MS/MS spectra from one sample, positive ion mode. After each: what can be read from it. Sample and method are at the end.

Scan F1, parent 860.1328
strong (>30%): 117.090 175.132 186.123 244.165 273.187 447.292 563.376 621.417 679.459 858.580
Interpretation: Unknown. It comes off at 551 s.

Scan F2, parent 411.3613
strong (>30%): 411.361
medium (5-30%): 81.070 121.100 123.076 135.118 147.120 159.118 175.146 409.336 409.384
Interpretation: The ion is C29H47O+. This scan alone may not settle the call. It comes off at 551 s.

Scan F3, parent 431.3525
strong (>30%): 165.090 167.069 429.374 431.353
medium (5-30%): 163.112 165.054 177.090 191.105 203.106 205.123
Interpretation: Unassigned. It comes off at 553 s.

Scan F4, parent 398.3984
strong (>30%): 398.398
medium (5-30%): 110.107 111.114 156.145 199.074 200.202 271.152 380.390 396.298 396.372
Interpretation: Best ion formula, uncertain: C25H52NO2+. It comes off at 555 s.

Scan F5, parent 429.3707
strong (>30%): 165.090 [C10H13O2+] 429.372 [precursor]
medium (5-30%): 151.074 [C9H11O2+] 163.111 [C11H15O+] 166.095 167.072 177.088 205.121 [C13H17O2+] 427.303 427.353
Interpretation: Best ion formula, uncertain: C29H49O2+. It comes off at 555 s.

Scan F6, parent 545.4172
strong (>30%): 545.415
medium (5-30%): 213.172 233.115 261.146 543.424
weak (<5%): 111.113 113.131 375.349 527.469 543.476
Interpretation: Best ion formula, uncertain: C34H57O5+. This scan alone may not settle the call. It comes off at 555 s.

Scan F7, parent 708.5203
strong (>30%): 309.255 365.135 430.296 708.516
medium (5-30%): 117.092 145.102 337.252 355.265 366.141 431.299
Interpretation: Best ion formula, uncertain: C42H71NNaO6+. Another ion of the same compound would help confirm this. It comes off at 556 s.

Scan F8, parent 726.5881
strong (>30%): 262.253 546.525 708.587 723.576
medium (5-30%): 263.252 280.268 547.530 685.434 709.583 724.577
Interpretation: The ion is C42H80NO8+. This scan alone may not settle the call. It comes off at 557 s.

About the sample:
Source: Homo sapiens
MS platform: maXis
Preparation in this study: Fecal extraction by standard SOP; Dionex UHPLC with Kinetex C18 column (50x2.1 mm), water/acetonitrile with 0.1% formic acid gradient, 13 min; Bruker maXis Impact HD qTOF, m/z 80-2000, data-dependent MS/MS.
Material: feces
Title: Danone fermentation study
Tags: fecal, fermentation, fermented foods
MassIVE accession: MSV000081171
